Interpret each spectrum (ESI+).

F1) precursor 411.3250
1. (81.0700,30) "C6H9+"
2. (84.0444,50)
3. (95.0855,36) "C7H11+"
4. (129.0657,37)
5. (130.0498,97)
6. (147.0763,31)
7. (149.0960,100) "C10H13O+"
8. (151.0753,53) "C9H11O2+"
9. (189.0909,23) "C12H13O2+"
10. (411.3232,40) "precursor"
ID: Ion formula probably C28H43O2+. The call may need more than this one scan. It comes off at 8.1 min.

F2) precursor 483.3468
1. (95.0855,28) "C7H11+"
2. (98.9841,36)
3. (155.0103,53)
4. (173.1324,46) "C13H17+"
5. (187.1480,57) "C14H19+"
6. (191.1792,37) "C14H23+"
7. (233.1535,20) "C15H21O2+"
8. (247.1692,29) "C16H23O2+"
9. (342.3083,100)
10. (483.3464,19) "precursor"
ID: Ion formula C31H47O4+; adduct and structure open. It comes off at 8.0 min.

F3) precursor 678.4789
1. (71.0858,27) "C5H11+"
2. (85.1013,19) "C6H13+"
3. (87.0441,19) "C4H7O2+"
4. (89.0597,100) "C4H9O2+"
5. (121.0648,18) "C8H9O+"
6. (133.0858,60)
7. (147.0802,10) "C10H11O+"
8. (177.1123,19) "C8H17O4+"
9. (247.2052,23) "C17H27O+"
10. (291.2316,31) "C19H31O2+"
ID: [M+NH4]+ of C35H64O11; a weak lead is CCCCCCCCCc1ccc(OCCOCCOCCOCCOCCOCCOCCOCCOCCOCCO)cc1 or something close to it. Class: Phenol ethers. It comes off at 8.1 min.
Structure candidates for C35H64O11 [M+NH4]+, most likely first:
- CCCCCCCCCc1ccc(OCCOCCOCCOCCOCCOCCOCCOCCOCCOCCO)cc1 (0.09)
- CCCCCCC(C)(C)c1ccc(OCCOCCOCCOCCOCCOCCOCCOCCOCCOCCO)cc1 (0.09)
- CC(C)CC(C)CC(C)c1ccc(OCCOCCOCCOCCOCCOCCOCCOCCOCCOCCO)cc1 (0.06)
- other (0.76)

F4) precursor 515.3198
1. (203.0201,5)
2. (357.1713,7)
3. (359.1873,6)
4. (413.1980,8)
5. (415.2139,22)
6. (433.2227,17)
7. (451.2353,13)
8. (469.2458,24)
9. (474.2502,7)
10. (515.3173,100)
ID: Unknown. It comes off at 7.8 min.

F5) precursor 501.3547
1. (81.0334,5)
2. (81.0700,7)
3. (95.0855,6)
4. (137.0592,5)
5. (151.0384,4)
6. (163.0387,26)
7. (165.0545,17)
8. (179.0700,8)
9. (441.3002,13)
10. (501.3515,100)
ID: Fragments with one fitting formula: 95.0855 C7H11+, 81.0700 C6H9+, 81.0334 C5H5O+. It comes off at 8.8 min.

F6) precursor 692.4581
1. (71.0858,25) "C5H11+"
2. (85.1012,16) "C6H13+"
3. (87.0441,42) "C4H7O2+"
4. (89.0597,19) "C4H9O2+"
5. (103.0389,100) "C4H7O3+"
6. (121.0646,12) "C8H9O+"
7. (131.0701,10) "C6H11O3+"
8. (133.0856,11)
9. (247.2052,16) "C17H27O+"
10. (291.2314,20) "C19H31O2+"
ID: [M+NH4]+ of C35H62O12; a weak lead is CCCCCCCCCc1ccc(OCCOCCOCCOCCOCCOCCOCCOCCOCCOCC(=O)O)cc1 or something close to it. It comes off at 8.0 min.
Structure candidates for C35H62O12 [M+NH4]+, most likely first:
- CCCCCCCCCc1ccc(OCCOCCOCCOCCOCCOCCOCCOCCOCCOCC(=O)O)cc1 (0.14)
- CCC(C)CCC(CC)c1ccc(OCCOCCOCCOCCOCCOCCOCCOCCOCCOCC(=O)O)cc1 (0.03)
- other (0.83)

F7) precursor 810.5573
1. (71.0858,31) "C5H11+"
2. (85.1013,20) "C6H13+"
3. (87.0441,28) "C4H7O2+"
4. (89.0597,100) "C4H9O2+"
5. (121.0648,16) "C8H9O+"
6. (131.0701,11) "C6H11O3+"
7. (133.0858,59)
8. (177.1121,22) "C8H17O4+"
9. (247.2056,20) "C17H27O+"
10. (291.2318,27) "C19H31O2+"
ID: [M+NH4]+ of C41H76O14; a weak lead is CCCCCCCCCc1ccc(OCCOCCOCCOCCOCCOCCOCCOCCOCCOCCOCCOCCOCCO)cc1 or something close to it. It comes off at 7.9 min.
Structure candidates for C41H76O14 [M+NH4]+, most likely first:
- CCCCCCCCCc1ccc(OCCOCCOCCOCCOCCOCCOCCOCCOCCOCCOCCOCCOCCO)cc1 (0.12)
- CCCCCCC(C)(C)c1ccc(OCCOCCOCCOCCOCCOCCOCCOCCOCCOCCOCCOCCOCCO)cc1 (0.05)
- CCC(C)CCC(CC)c1ccc(OCCOCCOCCOCCOCCOCCOCCOCCOCCOCCOCCOCCOCCO)cc1 (0.05)
- CCCCCC(C)(CC)c1ccc(OCCOCCOCCOCCOCCOCCOCCOCCOCCOCCOCCOCCOCCO)cc1 (0.03)
- other (0.75)

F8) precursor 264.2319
1. (79.0544,3) "C6H7+"
2. (81.0336,12) "C5H5O+"
3. (81.0701,5) "C6H9+"
4. (86.0965,10) "C5H12N+"
5. (95.0491,6) "C6H7O+"
6. (95.0856,5) "C7H11+"
7. (97.1012,4) "C7H13+"
8. (112.0757,8) "C6H10NO+"
9. (179.1430,5) "C12H19O+ (C5H11N lost)"
10. (264.2321,100) "precursor"
ID: Tentatively the lipid FA 12:2 amide of piperidine (C17H29NO, [M+H]+). It comes off at 8.8 min.

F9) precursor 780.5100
1. (71.0858,18) "C5H11+"
2. (85.1013,12) "C6H13+"
3. (87.0441,35) "C4H7O2+"
4. (89.0597,22) "C4H9O2+"
5. (103.0389,100) "C4H7O3+"
6. (131.0702,10) "C6H11O3+"
7. (133.0858,15)
8. (147.0652,10) "C6H11O4+"
9. (247.2055,14) "C17H27O+"
10. (291.2315,18) "C19H31O2+"
ID: [M+NH4]+ of C39H70O14; a weak lead is CCCCCCCCCc1ccc(OCCOCCOCCOCCOCCOCCOCCOCCOCCOCCOCCOCC(=O)O)cc1 or something close to it. It comes off at 8.1 min.
Structure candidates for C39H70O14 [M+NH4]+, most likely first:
- CCCCCCCCCc1ccc(OCCOCCOCCOCCOCCOCCOCCOCCOCCOCCOCCOCC(=O)O)cc1 (0.25)
- CCC(C)CCC(CC)c1ccc(OCCOCCOCCOCCOCCOCCOCCOCCOCCOCCOCCOCC(=O)O)cc1 (0.06)
- other (0.69)

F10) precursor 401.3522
1. (81.0701,7) "C6H9+"
2. (82.0653,9) "C5H8N+"
3. (84.0809,60) "C5H10N+"
4. (85.0285,38)
5. (86.0318,7)
6. (86.0965,30) "C5H12N+"
7. (95.0855,6) "C7H11+"
8. (122.0600,9) "C7H8NO+"
9. (384.3260,20) "C26H42NO+ (NH3 lost)"
10. (401.3512,100) "precursor"
ID: Ion formula probably C26H45N2O+. It comes off at 7.8 min.

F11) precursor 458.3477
1. (71.0858,29) "C5H11+"
2. (85.1012,22) "C6H13+"
3. (89.0597,72)
4. (93.0698,15) "C7H9+"
5. (121.0647,77) "C8H9O+"
6. (133.0858,48)
7. (165.0910,52) "C10H13O2+"
8. (209.1172,17) "C12H17O3+"
9. (315.1800,100) "C16H27O6+"
10. (441.3211,20) "C25H45O6+ (NH3 lost)"
ID: [M+NH4]+ of C25H44O6; a weak lead is CCCCCCCCCc1ccc(OCCOCCOCCOCCOCCO)cc1 or something close to it. It comes off at 8.2 min.
Structure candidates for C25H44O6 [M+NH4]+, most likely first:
- CCCCCCC(C)(C)c1ccc(OCCOCCOCCOCCOCCO)cc1 (0.28)
- CCCCCCCCCc1ccc(OCCOCCOCCOCCOCCO)cc1 (0.14)
- other (0.58)

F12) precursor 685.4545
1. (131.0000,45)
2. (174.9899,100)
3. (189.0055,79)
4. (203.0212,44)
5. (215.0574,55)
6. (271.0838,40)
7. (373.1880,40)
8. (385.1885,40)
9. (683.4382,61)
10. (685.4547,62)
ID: Formula candidates: C36H66N2O8P+, score 0.10. It comes off at 8.3 min.

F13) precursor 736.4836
1. (71.0858,21) "C5H11+"
2. (85.1013,16) "C6H13+"
3. (87.0442,41) "C4H7O2+"
4. (89.0598,20) "C4H9O2+"
5. (103.0390,100) "C4H7O3+"
6. (131.0700,11) "C6H11O3+"
7. (133.0859,14)
8. (147.0649,10) "C6H11O4+"
9. (247.2055,14) "C17H27O+"
10. (291.2317,16) "C19H31O2+"
ID: [M+NH4]+ of C37H66O13; a weak lead is CCCCCCCCCc1ccc(OCCOCCOCCOCCOCCOCCOCCOCCOCCOCCOCC(=O)O)cc1 or something close to it. It comes off at 8.0 min.
Structure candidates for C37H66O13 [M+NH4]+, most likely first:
- CCCCCCCCCc1ccc(OCCOCCOCCOCCOCCOCCOCCOCCOCCOCCOCC(=O)O)cc1 (0.27)
- CCC(C)CCC(CC)c1ccc(OCCOCCOCCOCCOCCOCCOCCOCCOCCOCCOCC(=O)O)cc1 (0.07)
- other (0.66)

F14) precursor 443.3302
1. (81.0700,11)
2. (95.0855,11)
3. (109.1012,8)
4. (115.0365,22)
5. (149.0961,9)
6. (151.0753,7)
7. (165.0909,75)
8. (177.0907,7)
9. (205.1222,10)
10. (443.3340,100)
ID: Fragments with one fitting formula: 151.0753 C9H11O2+, 149.0961 C10H13O+, 109.1012 C8H13+, 95.0855 C7H11+, 81.0700 C6H9+. It comes off at 8.6 min.

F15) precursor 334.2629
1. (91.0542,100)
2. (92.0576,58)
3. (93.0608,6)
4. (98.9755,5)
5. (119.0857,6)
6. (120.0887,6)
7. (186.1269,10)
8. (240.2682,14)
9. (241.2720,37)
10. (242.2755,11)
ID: Fragments with one fitting formula: 119.0857 C9H11+, 91.0542 C7H7+. It comes off at 8.4 min.

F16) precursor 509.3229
1. (81.0700,11) "C6H9+"
2. (83.0857,5) "C6H11+"
3. (95.0855,12) "C7H11+"
4. (97.1011,5) "C7H13+"
5. (98.9841,87) "H4O4P+"
6. (109.1011,7) "C8H13+"
7. (123.1168,3)
8. (155.0103,100) "C3H8O5P+"
9. (173.0208,22) "C3H10O6P+"
10. (229.0470,15) "C6H14O7P+"
ID: Tentatively the lipid LPG O-19:2 (C25H49O8P, [M+H]+). It comes off at 8.6 min.

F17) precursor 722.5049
1. (71.0858,29) "C5H11+"
2. (85.1012,22) "C6H13+"
3. (87.0441,27) "C4H7O2+"
4. (89.0597,100) "C4H9O2+"
5. (121.0647,16) "C8H9O+"
6. (133.0858,59)
7. (147.0806,11) "C10H11O+"
8. (177.1124,18) "C8H17O4+"
9. (247.2051,23) "C17H27O+"
10. (291.2315,31) "C19H31O2+"
ID: [M+NH4]+ of C37H68O12; a weak lead is CCCCCCCCCc1ccc(OCCOCCOCCOCCOCCOCCOCCOCCOCCOCCOCCO)cc1 or something close to it. It comes off at 8.0 min.
Structure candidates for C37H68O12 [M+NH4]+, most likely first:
- CCCCCCCCCc1ccc(OCCOCCOCCOCCOCCOCCOCCOCCOCCOCCOCCO)cc1 (0.20)
- CCCCCCC(C)(C)c1ccc(OCCOCCOCCOCCOCCOCCOCCOCCOCCOCCOCCO)cc1 (0.11)
- CCC(C)CCC(CC)c1ccc(OCCOCCOCCOCCOCCOCCOCCOCCOCCOCCOCCO)cc1 (0.06)
- other (0.63)

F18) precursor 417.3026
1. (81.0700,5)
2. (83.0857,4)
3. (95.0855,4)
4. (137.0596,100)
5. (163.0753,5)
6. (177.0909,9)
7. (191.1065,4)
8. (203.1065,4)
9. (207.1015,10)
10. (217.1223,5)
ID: Formula candidates: C23H45O4S+, score 0.18. It comes off at 8.4 min.

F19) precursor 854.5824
1. (71.0858,29) "C5H11+"
2. (85.1013,22) "C6H13+"
3. (87.0441,31) "C4H7O2+"
4. (89.0597,100) "C4H9O2+"
5. (121.0647,12) "C8H9O+"
6. (131.0703,11) "C6H11O3+"
7. (133.0858,62)
8. (177.1120,20) "C8H17O4+"
9. (247.2058,21) "C17H27O+"
10. (291.2317,23) "C19H31O2+"
ID: [M+NH4]+ of C43H80O15; a weak lead is CCCCCCCCCc1ccc(OCCOCCOCCOCCOCCOCCOCCOCCOCCOCCOCCOCCOCCOCCO)cc1 or something close to it. It comes off at 8.0 min.
Structure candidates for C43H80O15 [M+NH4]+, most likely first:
- CCCCCCCCCc1ccc(OCCOCCOCCOCCOCCOCCOCCOCCOCCOCCOCCOCCOCCOCCO)cc1 (0.17)
- CCC(C)CCC(CC)c1ccc(OCCOCCOCCOCCOCCOCCOCCOCCOCCOCCOCCOCCOCCOCCO)cc1 (0.06)
- CCCCCCC(C)(C)c1ccc(OCCOCCOCCOCCOCCOCCOCCOCCOCCOCCOCCOCCOCCOCCO)cc1 (0.04)
- other (0.73)

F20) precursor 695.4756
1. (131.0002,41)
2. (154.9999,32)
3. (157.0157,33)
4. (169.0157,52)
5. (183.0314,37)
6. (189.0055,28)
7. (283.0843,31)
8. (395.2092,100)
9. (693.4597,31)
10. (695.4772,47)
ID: Formula candidates: C38H68N2O7P+, score 0.12. It comes off at 8.3 min.

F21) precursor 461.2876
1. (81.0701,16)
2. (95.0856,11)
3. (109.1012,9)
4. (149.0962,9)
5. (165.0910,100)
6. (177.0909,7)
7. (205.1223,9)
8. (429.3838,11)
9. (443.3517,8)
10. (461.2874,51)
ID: Fragments with one fitting formula: 165.0910 C10H13O2+, 149.0962 C10H13O+, 109.1012 C8H13+, 95.0856 C7H11+, 81.0701 C6H9+. Formula candidates: C25H42NaO6+, score 0.36. It comes off at 8.7 min.

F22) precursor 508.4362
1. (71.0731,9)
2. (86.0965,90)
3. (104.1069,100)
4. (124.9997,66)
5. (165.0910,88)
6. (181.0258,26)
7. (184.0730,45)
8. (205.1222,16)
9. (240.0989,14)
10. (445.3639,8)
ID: Formula candidates: C31H58NO4+, score 0.63. If C31H58NO4+: fragment formulas: 205.1222 C13H17O2+, 165.0910 C10H13O2+, 104.1069 C5H14NO+, 86.0965 C5H12N+. It comes off at 8.8 min.

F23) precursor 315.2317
1. (81.0699,18) "C6H9+"
2. (87.0441,25) "C4H7O2+"
3. (93.0698,14) "C7H9+"
4. (95.0856,18) "C7H11+"
5. (121.1009,18)
6. (129.0698,30) "C10H9+"
7. (185.1323,63) "C14H17+"
8. (199.1480,100) "C15H19+"
9. (255.2105,56) "C19H27+ (C2H4O2 lost)"
10. (315.2316,14) "precursor"
ID: [M+H]+ of C21H30O2; best candidate, uncertain: Methyl dehydroabietate, COC(=O)C1(C)CCCC2(C)c3ccc(C(C)C)cc3CCC12. It comes off at 8.8 min.
Structure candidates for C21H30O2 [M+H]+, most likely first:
- Methyl dehydroabietate, COC(=O)C1(C)CCCC2(C)c3ccc(C(C)C)cc3CCC12 (0.67)
- other (0.33)

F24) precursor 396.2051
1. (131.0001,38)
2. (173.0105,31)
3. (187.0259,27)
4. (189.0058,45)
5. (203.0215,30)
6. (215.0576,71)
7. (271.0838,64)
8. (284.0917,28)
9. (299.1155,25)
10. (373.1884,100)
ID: Reads as metal adduct ion. It comes off at 8.7 min.

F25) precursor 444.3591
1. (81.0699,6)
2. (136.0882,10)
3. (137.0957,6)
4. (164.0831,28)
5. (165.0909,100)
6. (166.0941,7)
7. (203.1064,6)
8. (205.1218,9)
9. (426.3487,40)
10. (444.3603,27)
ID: Neutral losses: H2O to 426.3487. Formula candidates: C27H46N3O2+, score 0.83. Top candidate: [M+H]+ of C27H45N3O2. If C27H46N3O2+: assigned ions: 426.3487 C27H44N3O+, 205.1218 C13H17O2+, 203.1064 C13H15O2+, 165.0909 C10H13O2+, 137.0957 C9H13O+, 81.0699 C6H9+. It comes off at 8.5 min.

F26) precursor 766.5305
1. (71.0858,35) "C5H11+"
2. (85.1013,22) "C6H13+"
3. (87.0441,28) "C4H7O2+"
4. (89.0597,100) "C4H9O2+"
5. (121.0647,17) "C8H9O+"
6. (131.0704,11) "C6H11O3+"
7. (133.0859,61)
8. (177.1122,21) "C8H17O4+"
9. (247.2058,23) "C17H27O+"
10. (291.2314,27) "C19H31O2+"
ID: [M+NH4]+ of C39H72O13; a weak lead is CCCCCCCCCc1ccc(OCCOCCOCCOCCOCCOCCOCCOCCOCCOCCOCCOCCO)cc1 or something close to it. It comes off at 8.0 min.
Structure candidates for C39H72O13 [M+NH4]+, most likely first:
- CCCCCCCCCc1ccc(OCCOCCOCCOCCOCCOCCOCCOCCOCCOCCOCCOCCO)cc1 (0.17)
- CCCCCCC(C)(C)c1ccc(OCCOCCOCCOCCOCCOCCOCCOCCOCCOCCOCCOCCO)cc1 (0.04)
- other (0.79)

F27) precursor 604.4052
1. (71.0858,25) "C5H11+"
2. (85.1013,16) "C6H13+"
3. (87.0441,52) "C4H7O2+"
4. (89.0597,18) "C4H9O2+"
5. (103.0389,100) "C4H7O3+"
6. (121.0647,17) "C8H9O+"
7. (131.0703,17) "C6H11O3+"
8. (175.0965,12) "C8H15O4+"
9. (247.2059,12) "C17H27O+"
10. (291.2318,19) "C19H31O2+"
ID: [M+NH4]+ of C31H54O10; a weak lead is CCCCCCCCCc1ccc(OCCOCCOCCOCCOCCOCCOCCOCC(=O)O)cc1 or something close to it. Class: Phenol ethers. It comes off at 8.1 min.
Structure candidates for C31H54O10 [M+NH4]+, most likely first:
- CCCCCCCCCc1ccc(OCCOCCOCCOCCOCCOCCOCCOCC(=O)O)cc1 (0.23)
- CCC(C)CCC(CC)c1ccc(OCCOCCOCCOCCOCCOCCOCCOCC(=O)O)cc1 (0.05)
- CCCCCCC(C)(C)c1ccc(OCCOCCOCCOCCOCCOCCOCCOCC(=O)O)cc1 (in silico) (0.03)
- other (0.69)

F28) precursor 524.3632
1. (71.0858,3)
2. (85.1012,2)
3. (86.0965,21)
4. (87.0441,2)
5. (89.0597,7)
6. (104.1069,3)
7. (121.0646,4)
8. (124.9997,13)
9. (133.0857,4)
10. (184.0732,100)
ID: Fragments with one fitting formula: 89.0597 C4H9O2+, 86.0965 C5H12N+. Formula candidates: C26H56NO5P2+, score 0.16. It comes off at 7.9 min.

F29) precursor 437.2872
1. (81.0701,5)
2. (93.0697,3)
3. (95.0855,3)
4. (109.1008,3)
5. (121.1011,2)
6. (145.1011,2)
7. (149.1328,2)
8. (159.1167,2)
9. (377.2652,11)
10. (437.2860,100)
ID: Neutral losses: C2H4O2 to 377.2652. Fragments with one fitting formula: 159.1167 C12H15+, 149.1328 C11H17+, 145.1011 C11H13+, 109.1008 C8H13+, 95.0855 C7H11+, 93.0697 C7H9+, 81.0701 C6H9+. Formula candidates: C23H42NaO6+, score 0.11. It comes off at 8.1 min.

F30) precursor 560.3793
1. (71.0858,23) "C5H11+"
2. (85.1013,15) "C6H13+"
3. (87.0441,56) "C4H7O2+"
4. (89.0598,16) "C4H9O2+"
5. (103.0390,100) "C4H7O3+"
6. (121.0648,23) "C8H9O+"
7. (131.0702,23) "C6H11O3+"
8. (175.0965,14) "C8H15O4+"
9. (247.2056,14) "C17H27O+"
10. (291.2319,15) "C19H31O2+"
ID: [M+NH4]+ of C29H50O9; a weak lead is CCCCCCCCCc1ccc(OCCOCCOCCOCCOCCOCCOCC(=O)O)cc1 or something close to it. It comes off at 8.1 min.
Structure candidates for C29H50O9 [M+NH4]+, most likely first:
- CCCCCCCCCc1ccc(OCCOCCOCCOCCOCCOCCOCC(=O)O)cc1 (0.19)
- CCC(C)CCC(CC)c1ccc(OCCOCCOCCOCCOCCOCCOCC(=O)O)cc1 (0.08)
- other (0.73)

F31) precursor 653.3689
1. (81.0700,11) "C6H9+"
2. (95.0854,11) "C7H11+"
3. (123.0440,94) "C7H7O2+"
4. (147.0438,25) "C9H7O2+"
5. (163.0389,100) "C9H7O3+"
6. (165.0545,48) "C9H9O3+"
7. (175.0389,13) "C10H7O3+"
8. (179.0702,14) "C10H11O3+"
9. (315.0859,35) "C17H15O6+"
10. (575.3369,21) "C36H47O6+ (C2H6O3 lost)"
ID: Ion formula probably C38H53O9+. It comes off at 8.9 min.

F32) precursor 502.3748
1. (71.0857,34) "C5H11+"
2. (85.1012,23) "C6H13+"
3. (89.0597,100)
4. (121.0647,61) "C8H9O+"
5. (133.0858,61)
6. (165.0908,37) "C10H13O2+"
7. (247.2050,24) "C17H27O+"
8. (291.2317,34)
9. (359.2063,55) "C18H31O7+"
10. (485.3465,30) "C27H49O7+ (NH3 lost)"
ID: [M+NH4]+ of C27H48O7; a weak lead is CCCCCCCCCc1ccc(OCCOCCOCCOCCOCCOCCO)cc1 or something close to it. It comes off at 8.2 min.
Structure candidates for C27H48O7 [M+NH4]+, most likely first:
- CCCCCCC(C)(C)c1ccc(OCCOCCOCCOCCOCCOCCO)cc1 (0.21)
- CCCCCCCCCc1ccc(OCCOCCOCCOCCOCCOCCO)cc1 (0.14)
- other (0.65)

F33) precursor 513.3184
1. (71.0858,13) "C5H11+"
2. (81.0700,6) "C6H9+"
3. (83.0856,5) "C6H11+"
4. (85.1013,8) "C6H13+"
5. (95.0854,10) "C7H11+"
6. (98.9841,13) "H4O4P+"
7. (109.1010,5) "C8H13+"
8. (155.0102,13) "C3H8O5P+"
9. (341.3048,100) "C21H41O3+"
10. (477.2963,7) "C24H46O7P+ (2 H2O lost)"
ID: Ion formula probably C24H50O9P+. Another ion of the same compound would help confirm this. It comes off at 8.4 min.

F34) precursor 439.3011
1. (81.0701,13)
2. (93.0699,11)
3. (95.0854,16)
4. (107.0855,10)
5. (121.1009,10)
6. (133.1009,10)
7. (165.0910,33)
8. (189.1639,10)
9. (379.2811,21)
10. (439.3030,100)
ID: Fragments with one fitting formula: 165.0910 C10H13O2+, 107.0855 C8H11+, 95.0854 C7H11+, 93.0699 C7H9+, 81.0701 C6H9+. Formula candidates: C20H43N2O8+, score 0.39. It comes off at 8.6 min.

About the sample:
Organisms in the study include: Homo sapiens, Solanum lycopersicum
Instrument: Q Exactive
Study design: Benchmark dataset of mixtures of four extracts (human serum reference material, two human fecal samples, tomato seedling) combined at defined ratios. Runs were acquired on a Q Exactive under three chromatographic conditions to test ordination methods on gradients of sample proportions.
Extract: 70/30 methanol/water, SPE
Group: mixture percent fecal 1_fecal 2_tomato_serum: 100_0_0_0
Method: C18 chromatography, positive mode, Q Exactive
Material: human fecal extract
Study: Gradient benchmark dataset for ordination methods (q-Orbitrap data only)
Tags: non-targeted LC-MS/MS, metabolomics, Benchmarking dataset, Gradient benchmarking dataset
